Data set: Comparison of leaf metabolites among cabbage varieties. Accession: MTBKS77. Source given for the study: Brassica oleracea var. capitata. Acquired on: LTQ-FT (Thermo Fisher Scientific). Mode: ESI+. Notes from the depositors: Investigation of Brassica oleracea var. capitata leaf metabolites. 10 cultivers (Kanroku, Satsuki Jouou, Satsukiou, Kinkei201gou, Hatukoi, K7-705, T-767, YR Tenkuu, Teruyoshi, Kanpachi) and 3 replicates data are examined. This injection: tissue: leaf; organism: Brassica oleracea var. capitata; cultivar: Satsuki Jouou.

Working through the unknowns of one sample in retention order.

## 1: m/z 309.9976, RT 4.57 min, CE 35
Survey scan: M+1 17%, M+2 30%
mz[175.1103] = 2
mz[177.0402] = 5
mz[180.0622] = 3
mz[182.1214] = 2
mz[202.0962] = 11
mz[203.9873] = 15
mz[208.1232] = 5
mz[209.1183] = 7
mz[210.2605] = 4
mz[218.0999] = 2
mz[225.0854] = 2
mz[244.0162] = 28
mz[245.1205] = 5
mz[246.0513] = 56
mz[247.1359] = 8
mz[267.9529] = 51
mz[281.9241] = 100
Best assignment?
Likely inorganic or metal-containing ion. A better scan would help confirm this. Estimated probability 0.78.

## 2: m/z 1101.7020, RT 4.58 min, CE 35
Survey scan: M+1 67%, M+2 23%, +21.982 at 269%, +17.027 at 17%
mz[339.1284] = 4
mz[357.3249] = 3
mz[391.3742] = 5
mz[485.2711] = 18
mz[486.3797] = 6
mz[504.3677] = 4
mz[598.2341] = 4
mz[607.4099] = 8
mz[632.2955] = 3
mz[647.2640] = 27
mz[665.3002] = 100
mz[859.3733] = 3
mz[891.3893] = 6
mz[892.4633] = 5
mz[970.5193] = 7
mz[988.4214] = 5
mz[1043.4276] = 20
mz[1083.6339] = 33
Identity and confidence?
[M+H]+ of C60H92N8O11; a weak lead is Aureobasidin A, CCC(C)C1NC(=O)C2CCCN2C(=O)C(Cc2ccccc2)N(C)C(=O)C(Cc2ccccc2)NC(=O)C(C(C)C)N(C)C(=O)C(C(C)CC)OC(=O)C(C(C)(C)O)N(C)C(=O)C(CC(C)C)NC(=O)C(C(C)C)N(C)C1=O or something close to it. A better scan would help confirm this. Estimated probability 0.52.
Ranked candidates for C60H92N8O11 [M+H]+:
- Aureobasidin A, CCC(C)C1NC(=O)C2CCCN2C(=O)C(Cc2ccccc2)N(C)C(=O)C(Cc2ccccc2)NC(=O)C(C(C)C)N(C)C(=O)C(C(C)CC)OC(=O)C(C(C)(C)O)N(C)C(=O)C(CC(C)C)NC(=O)C(C(C)C)N(C)C1=O, p=52%
- CCC(C)C1OC(=O)C(C(C)(C)O)N(C)C(=O)C(CC(C)C)NC(=O)C(C(C)C)N(C)C(=O)C(CC(C)C)NC(=O)C2CCCN2C(=O)C(Cc2ccccc2)N(C)C(=O)C(Cc2ccccc2)NC(=O)C(C(C)C)N(C)C1=O, p=4%
- other, p=44%
Peaks:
- m/z 391.3742 C19H47N6O2+

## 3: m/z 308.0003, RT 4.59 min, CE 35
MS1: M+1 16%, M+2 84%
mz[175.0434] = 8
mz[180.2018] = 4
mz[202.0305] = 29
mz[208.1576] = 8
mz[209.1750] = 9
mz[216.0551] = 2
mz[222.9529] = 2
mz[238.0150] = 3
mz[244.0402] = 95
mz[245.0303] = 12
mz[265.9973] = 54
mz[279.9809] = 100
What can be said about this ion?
Likely inorganic or metal-containing ion. A better scan would help confirm this. Estimated probability 0.78.

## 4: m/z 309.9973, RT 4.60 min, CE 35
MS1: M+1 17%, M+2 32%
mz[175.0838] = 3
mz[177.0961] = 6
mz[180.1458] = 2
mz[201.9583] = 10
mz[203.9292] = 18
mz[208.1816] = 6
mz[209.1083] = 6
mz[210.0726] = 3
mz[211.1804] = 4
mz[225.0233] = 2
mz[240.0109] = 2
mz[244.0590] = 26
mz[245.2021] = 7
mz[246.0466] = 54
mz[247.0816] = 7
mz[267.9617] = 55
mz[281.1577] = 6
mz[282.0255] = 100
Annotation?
Likely inorganic or metal-containing ion. A better scan would help confirm this. Estimated probability 0.78.

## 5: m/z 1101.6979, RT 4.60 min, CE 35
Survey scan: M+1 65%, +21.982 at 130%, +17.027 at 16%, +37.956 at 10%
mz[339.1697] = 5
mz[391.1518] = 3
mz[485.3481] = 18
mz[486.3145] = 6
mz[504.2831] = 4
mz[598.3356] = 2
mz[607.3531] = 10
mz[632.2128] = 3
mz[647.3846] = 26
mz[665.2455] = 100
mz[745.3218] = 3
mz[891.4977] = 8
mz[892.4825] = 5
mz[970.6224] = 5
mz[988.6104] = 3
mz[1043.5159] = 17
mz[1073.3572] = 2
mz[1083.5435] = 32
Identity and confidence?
[M+H]+ of C60H92N8O11; a weak lead is Aureobasidin A, CCC(C)C1NC(=O)C2CCCN2C(=O)C(Cc2ccccc2)N(C)C(=O)C(Cc2ccccc2)NC(=O)C(C(C)C)N(C)C(=O)C(C(C)CC)OC(=O)C(C(C)(C)O)N(C)C(=O)C(CC(C)C)NC(=O)C(C(C)C)N(C)C1=O or something close to it. Estimated probability 0.56.
Ranked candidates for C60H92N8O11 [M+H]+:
- Aureobasidin A, CCC(C)C1NC(=O)C2CCCN2C(=O)C(Cc2ccccc2)N(C)C(=O)C(Cc2ccccc2)NC(=O)C(C(C)C)N(C)C(=O)C(C(C)CC)OC(=O)C(C(C)(C)O)N(C)C(=O)C(CC(C)C)NC(=O)C(C(C)C)N(C)C1=O, p=56%
- other, p=44%
Peaks:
- m/z 665.2455 C33H37N4O11+
- m/z 891.4977 C46H67N8O10+
- m/z 892.4825 C46H66N7O11+

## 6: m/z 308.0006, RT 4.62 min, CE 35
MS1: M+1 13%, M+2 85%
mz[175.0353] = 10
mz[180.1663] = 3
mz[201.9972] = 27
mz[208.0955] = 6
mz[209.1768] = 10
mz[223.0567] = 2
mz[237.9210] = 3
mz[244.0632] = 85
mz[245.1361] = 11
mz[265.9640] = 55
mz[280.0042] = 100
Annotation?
Likely inorganic or metal-containing ion. A better scan would help confirm this. Estimated probability 0.78.

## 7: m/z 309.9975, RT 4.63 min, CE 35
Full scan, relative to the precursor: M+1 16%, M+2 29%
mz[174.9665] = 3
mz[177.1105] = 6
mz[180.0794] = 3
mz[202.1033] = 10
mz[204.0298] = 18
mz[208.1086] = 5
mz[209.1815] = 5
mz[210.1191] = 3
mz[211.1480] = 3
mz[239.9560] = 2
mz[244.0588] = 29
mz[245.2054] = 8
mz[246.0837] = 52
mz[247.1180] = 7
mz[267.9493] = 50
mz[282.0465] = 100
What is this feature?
Likely inorganic or metal-containing ion. A better scan would help confirm this. Estimated probability 0.78.

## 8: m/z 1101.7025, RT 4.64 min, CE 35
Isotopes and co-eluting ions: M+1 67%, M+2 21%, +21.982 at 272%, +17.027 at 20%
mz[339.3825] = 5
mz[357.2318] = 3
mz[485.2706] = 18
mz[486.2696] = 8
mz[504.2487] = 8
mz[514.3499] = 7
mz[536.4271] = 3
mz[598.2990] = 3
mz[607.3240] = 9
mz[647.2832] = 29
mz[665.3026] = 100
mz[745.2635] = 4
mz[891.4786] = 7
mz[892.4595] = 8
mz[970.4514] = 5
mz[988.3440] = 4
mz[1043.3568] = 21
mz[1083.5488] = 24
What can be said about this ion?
[M+H]+ of C60H92N8O11; a weak lead is Aureobasidin A, CCC(C)C1NC(=O)C2CCCN2C(=O)C(Cc2ccccc2)N(C)C(=O)C(Cc2ccccc2)NC(=O)C(C(C)C)N(C)C(=O)C(C(C)CC)OC(=O)C(C(C)(C)O)N(C)C(=O)C(CC(C)C)NC(=O)C(C(C)C)N(C)C1=O or something close to it. A better scan would help confirm this. Estimated probability 0.52.
Ranked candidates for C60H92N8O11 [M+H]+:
- Aureobasidin A, CCC(C)C1NC(=O)C2CCCN2C(=O)C(Cc2ccccc2)N(C)C(=O)C(Cc2ccccc2)NC(=O)C(C(C)C)N(C)C(=O)C(C(C)CC)OC(=O)C(C(C)(C)O)N(C)C(=O)C(CC(C)C)NC(=O)C(C(C)C)N(C)C1=O, p=52%
- CCC(C)C1OC(=O)C(C(C)(C)O)N(C)C(=O)C(CC(C)C)NC(=O)C(C(C)C)N(C)C(=O)C(CC(C)C)NC(=O)C2CCCN2C(=O)C(Cc2ccccc2)N(C)C(=O)C(Cc2ccccc2)NC(=O)C(C(C)C)N(C)C1=O, p=4%
- other, p=44%
Peaks:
- m/z 891.4786 C47H67N6O11+

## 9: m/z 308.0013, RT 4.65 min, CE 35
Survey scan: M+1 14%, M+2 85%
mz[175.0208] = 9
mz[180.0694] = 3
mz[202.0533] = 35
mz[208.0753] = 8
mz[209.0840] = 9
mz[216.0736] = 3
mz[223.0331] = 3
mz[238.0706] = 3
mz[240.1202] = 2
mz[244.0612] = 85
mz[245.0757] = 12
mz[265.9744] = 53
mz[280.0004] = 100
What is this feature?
Likely inorganic or metal-containing ion. A better scan would help confirm this. Estimated probability 0.78.

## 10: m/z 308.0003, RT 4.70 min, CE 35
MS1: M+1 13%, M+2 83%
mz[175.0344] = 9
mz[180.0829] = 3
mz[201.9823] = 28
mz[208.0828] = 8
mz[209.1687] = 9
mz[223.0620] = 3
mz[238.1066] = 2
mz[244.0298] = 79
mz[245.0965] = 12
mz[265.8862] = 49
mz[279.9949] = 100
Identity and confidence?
Likely inorganic or metal-containing ion. A better scan would help confirm this. Estimated probability 0.78.

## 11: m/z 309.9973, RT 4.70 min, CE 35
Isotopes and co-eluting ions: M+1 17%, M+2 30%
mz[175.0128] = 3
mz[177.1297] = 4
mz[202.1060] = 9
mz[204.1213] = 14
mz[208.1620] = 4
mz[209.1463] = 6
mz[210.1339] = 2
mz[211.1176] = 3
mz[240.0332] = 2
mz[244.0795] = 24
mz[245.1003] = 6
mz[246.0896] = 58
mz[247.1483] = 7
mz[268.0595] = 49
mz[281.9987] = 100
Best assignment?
Likely inorganic or metal-containing ion. A better scan would help confirm this. Estimated probability 0.78.

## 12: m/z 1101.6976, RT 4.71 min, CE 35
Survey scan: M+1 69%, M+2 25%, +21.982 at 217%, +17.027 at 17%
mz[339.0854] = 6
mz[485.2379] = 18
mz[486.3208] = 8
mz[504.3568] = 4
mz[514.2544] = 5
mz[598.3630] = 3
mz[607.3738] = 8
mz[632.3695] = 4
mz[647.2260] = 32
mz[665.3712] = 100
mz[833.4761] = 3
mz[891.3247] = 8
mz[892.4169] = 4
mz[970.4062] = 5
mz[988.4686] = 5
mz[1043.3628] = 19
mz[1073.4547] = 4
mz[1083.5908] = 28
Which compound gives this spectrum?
[M+H]+ of C60H92N8O11; a weak lead is Aureobasidin A, CCC(C)C1NC(=O)C2CCCN2C(=O)C(Cc2ccccc2)N(C)C(=O)C(Cc2ccccc2)NC(=O)C(C(C)C)N(C)C(=O)C(C(C)CC)OC(=O)C(C(C)(C)O)N(C)C(=O)C(CC(C)C)NC(=O)C(C(C)C)N(C)C1=O or something close to it. A better scan would help confirm this. Estimated probability 0.52.
Ranked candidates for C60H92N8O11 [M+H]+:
- Aureobasidin A, CCC(C)C1NC(=O)C2CCCN2C(=O)C(Cc2ccccc2)N(C)C(=O)C(Cc2ccccc2)NC(=O)C(C(C)C)N(C)C(=O)C(C(C)CC)OC(=O)C(C(C)(C)O)N(C)C(=O)C(CC(C)C)NC(=O)C(C(C)C)N(C)C1=O, p=52%
- CCC(C)C1OC(=O)C(C(C)(C)O)N(C)C(=O)C(CC(C)C)NC(=O)C(C(C)C)N(C)C(=O)C(CC(C)C)NC(=O)C2CCCN2C(=O)C(Cc2ccccc2)N(C)C(=O)C(Cc2ccccc2)NC(=O)C(C(C)C)N(C)C1=O, p=4%
- other, p=44%

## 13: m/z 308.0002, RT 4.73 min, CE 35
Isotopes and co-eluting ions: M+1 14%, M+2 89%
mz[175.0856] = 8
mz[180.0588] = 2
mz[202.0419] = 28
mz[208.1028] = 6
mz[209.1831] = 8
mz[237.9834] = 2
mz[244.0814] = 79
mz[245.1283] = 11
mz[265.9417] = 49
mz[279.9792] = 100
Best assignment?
Likely inorganic or metal-containing ion. A better scan would help confirm this. Estimated probability 0.78.

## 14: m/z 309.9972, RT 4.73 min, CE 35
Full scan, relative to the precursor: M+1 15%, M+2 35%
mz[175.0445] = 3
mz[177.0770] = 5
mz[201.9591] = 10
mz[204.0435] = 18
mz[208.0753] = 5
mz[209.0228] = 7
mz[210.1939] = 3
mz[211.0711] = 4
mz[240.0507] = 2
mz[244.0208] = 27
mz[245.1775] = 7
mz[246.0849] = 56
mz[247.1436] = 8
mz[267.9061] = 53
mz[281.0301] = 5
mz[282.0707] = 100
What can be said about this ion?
Likely inorganic or metal-containing ion. A better scan would help confirm this. Estimated probability 0.78.

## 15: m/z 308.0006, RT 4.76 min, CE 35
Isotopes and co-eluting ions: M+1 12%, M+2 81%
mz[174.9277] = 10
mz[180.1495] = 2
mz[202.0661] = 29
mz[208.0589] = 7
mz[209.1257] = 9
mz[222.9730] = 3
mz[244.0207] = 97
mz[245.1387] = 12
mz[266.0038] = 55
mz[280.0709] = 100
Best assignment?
Likely inorganic or metal-containing ion. A better scan would help confirm this. Estimated probability 0.78.

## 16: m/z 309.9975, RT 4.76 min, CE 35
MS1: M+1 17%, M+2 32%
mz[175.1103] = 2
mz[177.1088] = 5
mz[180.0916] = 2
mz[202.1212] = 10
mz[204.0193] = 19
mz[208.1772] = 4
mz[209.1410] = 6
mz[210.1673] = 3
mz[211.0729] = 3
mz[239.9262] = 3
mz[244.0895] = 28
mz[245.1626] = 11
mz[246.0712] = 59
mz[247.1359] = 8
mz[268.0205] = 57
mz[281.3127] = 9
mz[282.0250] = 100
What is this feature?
Likely inorganic or metal-containing ion. A better scan would help confirm this. Estimated probability 0.78.

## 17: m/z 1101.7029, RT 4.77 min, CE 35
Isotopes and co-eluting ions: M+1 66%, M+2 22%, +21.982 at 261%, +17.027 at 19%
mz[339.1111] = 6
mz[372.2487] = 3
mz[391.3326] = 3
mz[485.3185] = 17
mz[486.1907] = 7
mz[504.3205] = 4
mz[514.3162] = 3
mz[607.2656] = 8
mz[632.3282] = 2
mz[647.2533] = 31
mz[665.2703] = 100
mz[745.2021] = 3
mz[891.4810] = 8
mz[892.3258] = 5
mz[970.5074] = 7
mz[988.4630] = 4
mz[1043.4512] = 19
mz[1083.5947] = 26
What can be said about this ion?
[M+H]+ of C60H92N8O11; a weak lead is Aureobasidin A, CCC(C)C1NC(=O)C2CCCN2C(=O)C(Cc2ccccc2)N(C)C(=O)C(Cc2ccccc2)NC(=O)C(C(C)C)N(C)C(=O)C(C(C)CC)OC(=O)C(C(C)(C)O)N(C)C(=O)C(CC(C)C)NC(=O)C(C(C)C)N(C)C1=O or something close to it. A better scan would help confirm this. Estimated probability 0.52.
Ranked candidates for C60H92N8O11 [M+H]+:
- Aureobasidin A, CCC(C)C1NC(=O)C2CCCN2C(=O)C(Cc2ccccc2)N(C)C(=O)C(Cc2ccccc2)NC(=O)C(C(C)C)N(C)C(=O)C(C(C)CC)OC(=O)C(C(C)(C)O)N(C)C(=O)C(CC(C)C)NC(=O)C(C(C)C)N(C)C1=O, p=52%
- CCC(C)C1OC(=O)C(C(C)(C)O)N(C)C(=O)C(CC(C)C)NC(=O)C(C(C)C)N(C)C(=O)C(CC(C)C)NC(=O)C2CCCN2C(=O)C(Cc2ccccc2)N(C)C(=O)C(Cc2ccccc2)NC(=O)C(C(C)C)N(C)C1=O, p=4%
- other, p=44%
Peaks:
- m/z 891.4810 C47H67N6O11+

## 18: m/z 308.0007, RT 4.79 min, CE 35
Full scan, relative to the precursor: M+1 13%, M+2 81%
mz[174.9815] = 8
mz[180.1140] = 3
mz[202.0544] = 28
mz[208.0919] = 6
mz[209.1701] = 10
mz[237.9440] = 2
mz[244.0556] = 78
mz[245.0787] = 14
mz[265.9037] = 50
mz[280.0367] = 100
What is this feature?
Likely inorganic or metal-containing ion. A better scan would help confirm this. Estimated probability 0.78.

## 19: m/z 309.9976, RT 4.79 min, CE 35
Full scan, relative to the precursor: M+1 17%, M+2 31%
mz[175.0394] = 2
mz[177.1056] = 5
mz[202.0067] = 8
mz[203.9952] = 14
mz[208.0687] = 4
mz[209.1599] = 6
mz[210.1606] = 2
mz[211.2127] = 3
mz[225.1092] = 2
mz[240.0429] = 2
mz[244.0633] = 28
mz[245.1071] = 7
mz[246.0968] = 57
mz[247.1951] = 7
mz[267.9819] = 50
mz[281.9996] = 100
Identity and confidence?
Likely inorganic or metal-containing ion. A better scan would help confirm this. Estimated probability 0.78.

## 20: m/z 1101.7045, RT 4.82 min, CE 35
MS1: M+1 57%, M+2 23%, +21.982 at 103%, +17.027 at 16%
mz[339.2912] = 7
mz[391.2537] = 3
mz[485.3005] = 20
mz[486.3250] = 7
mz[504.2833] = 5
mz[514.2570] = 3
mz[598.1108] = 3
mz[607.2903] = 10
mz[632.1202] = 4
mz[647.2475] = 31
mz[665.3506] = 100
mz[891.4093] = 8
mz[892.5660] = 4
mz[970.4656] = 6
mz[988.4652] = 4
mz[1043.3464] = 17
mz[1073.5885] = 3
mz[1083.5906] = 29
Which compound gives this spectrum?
[M+H]+ of C60H92N8O11; a weak lead is Aureobasidin A, CCC(C)C1NC(=O)C2CCCN2C(=O)C(Cc2ccccc2)N(C)C(=O)C(Cc2ccccc2)NC(=O)C(C(C)C)N(C)C(=O)C(C(C)CC)OC(=O)C(C(C)(C)O)N(C)C(=O)C(CC(C)C)NC(=O)C(C(C)C)N(C)C1=O or something close to it. A better scan would help confirm this. Estimated probability 0.52.
Ranked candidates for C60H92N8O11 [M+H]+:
- Aureobasidin A, CCC(C)C1NC(=O)C2CCCN2C(=O)C(Cc2ccccc2)N(C)C(=O)C(Cc2ccccc2)NC(=O)C(C(C)C)N(C)C(=O)C(C(C)CC)OC(=O)C(C(C)(C)O)N(C)C(=O)C(CC(C)C)NC(=O)C(C(C)C)N(C)C1=O, p=52%
- CCC(C)C1OC(=O)C(C(C)(C)O)N(C)C(=O)C(CC(C)C)NC(=O)C(C(C)C)N(C)C(=O)C(CC(C)C)NC(=O)C2CCCN2C(=O)C(Cc2ccccc2)N(C)C(=O)C(Cc2ccccc2)NC(=O)C(C(C)C)N(C)C1=O, p=10%
- CCC(C)C1N=C(O)C2CCCN2C(=O)C(C(O)c2ccccc2)N(C)C(=O)C(Cc2ccccc2)N=C(O)C(C(C)C)N(C)C(=O)C(C(C)CC)OC(=O)C(C(C)C)N(C)C(=O)C(CC(C)C)N=C(O)C(C(C)C)N(C)C1=O, p=5%
- CCC(C)C1NC(=O)C2CCCN2C(=O)C(Cc2ccccc2)N(C)C(=O)C(Cc2ccccc2)NC(=O)C(C(C)C)N(C)C(=O)C(C(C)CC)OC(=O)C(C(O)CC)N(C)C(=O)C(CC(C)C)NC(=O)C(C(C)C)N(C)C1=O, p=4%
- CCC(C)C1NC(=O)C2CCCN2C(=O)C(Cc2ccccc2)N(C)C(=O)C(Cc2ccccc2)NC(=O)C(C(C)C)N(C)C(=O)C(C(C)CC)OC(=O)C(C(C)CO)N(C)C(=O)C(CC(C)C)NC(=O)C(C(C)C)N(C)C1=O, p=3%
- other, p=26%
Peaks:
- m/z 339.2912 C21H39O3+

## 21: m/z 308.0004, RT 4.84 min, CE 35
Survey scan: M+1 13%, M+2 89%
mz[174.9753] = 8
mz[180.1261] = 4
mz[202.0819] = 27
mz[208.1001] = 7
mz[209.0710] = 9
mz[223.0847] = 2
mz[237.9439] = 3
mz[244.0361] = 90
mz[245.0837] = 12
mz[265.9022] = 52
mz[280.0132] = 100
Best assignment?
Likely inorganic or metal-containing ion. A better scan would help confirm this. Estimated probability 0.78.

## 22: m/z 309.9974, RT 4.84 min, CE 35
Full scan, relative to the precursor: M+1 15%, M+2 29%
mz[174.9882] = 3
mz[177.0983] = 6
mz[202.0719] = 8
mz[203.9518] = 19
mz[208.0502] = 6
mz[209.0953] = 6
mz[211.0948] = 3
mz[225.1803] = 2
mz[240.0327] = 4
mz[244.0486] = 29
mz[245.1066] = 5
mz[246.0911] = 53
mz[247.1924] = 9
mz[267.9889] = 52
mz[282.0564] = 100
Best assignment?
Likely inorganic or metal-containing ion. A better scan would help confirm this. Estimated probability 0.78.

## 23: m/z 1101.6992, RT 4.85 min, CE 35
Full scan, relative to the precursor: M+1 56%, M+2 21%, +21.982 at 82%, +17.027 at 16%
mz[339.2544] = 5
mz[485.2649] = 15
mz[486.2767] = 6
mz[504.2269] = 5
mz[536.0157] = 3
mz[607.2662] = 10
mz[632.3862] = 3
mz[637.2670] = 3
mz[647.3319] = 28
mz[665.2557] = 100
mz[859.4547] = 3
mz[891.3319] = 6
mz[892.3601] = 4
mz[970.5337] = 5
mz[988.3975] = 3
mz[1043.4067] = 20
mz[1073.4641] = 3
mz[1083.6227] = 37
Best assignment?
[M+H]+ of C60H92N8O11; a weak lead is Aureobasidin A, CCC(C)C1NC(=O)C2CCCN2C(=O)C(Cc2ccccc2)N(C)C(=O)C(Cc2ccccc2)NC(=O)C(C(C)C)N(C)C(=O)C(C(C)CC)OC(=O)C(C(C)(C)O)N(C)C(=O)C(CC(C)C)NC(=O)C(C(C)C)N(C)C1=O or something close to it. A better scan would help confirm this. Estimated probability 0.52.
Ranked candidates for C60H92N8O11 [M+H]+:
- Aureobasidin A, CCC(C)C1NC(=O)C2CCCN2C(=O)C(Cc2ccccc2)N(C)C(=O)C(Cc2ccccc2)NC(=O)C(C(C)C)N(C)C(=O)C(C(C)CC)OC(=O)C(C(C)(C)O)N(C)C(=O)C(CC(C)C)NC(=O)C(C(C)C)N(C)C1=O, p=52%
- CCC(C)C1OC(=O)C(C(C)(C)O)N(C)C(=O)C(CC(C)C)NC(=O)C(C(C)C)N(C)C(=O)C(CC(C)C)NC(=O)C2CCCN2C(=O)C(Cc2ccccc2)N(C)C(=O)C(Cc2ccccc2)NC(=O)C(C(C)C)N(C)C1=O, p=8%
- other, p=40%
Peaks:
- m/z 665.2557 C32H37N6O10+

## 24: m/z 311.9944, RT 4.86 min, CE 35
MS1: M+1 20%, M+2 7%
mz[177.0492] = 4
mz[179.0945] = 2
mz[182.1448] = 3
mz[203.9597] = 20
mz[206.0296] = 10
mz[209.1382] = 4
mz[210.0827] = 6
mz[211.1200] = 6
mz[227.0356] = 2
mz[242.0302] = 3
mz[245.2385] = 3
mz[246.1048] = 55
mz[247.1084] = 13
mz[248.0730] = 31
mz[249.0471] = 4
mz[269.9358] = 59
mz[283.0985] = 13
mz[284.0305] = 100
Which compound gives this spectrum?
Likely inorganic or metal-containing ion. A better scan would help confirm this. Estimated probability 0.78.

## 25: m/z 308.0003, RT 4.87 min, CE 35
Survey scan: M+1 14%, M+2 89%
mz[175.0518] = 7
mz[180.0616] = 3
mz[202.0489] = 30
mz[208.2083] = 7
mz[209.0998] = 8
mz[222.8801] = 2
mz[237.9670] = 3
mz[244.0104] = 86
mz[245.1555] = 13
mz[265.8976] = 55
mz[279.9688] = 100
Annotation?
Likely inorganic or metal-containing ion. A better scan would help confirm this. Estimated probability 0.78.
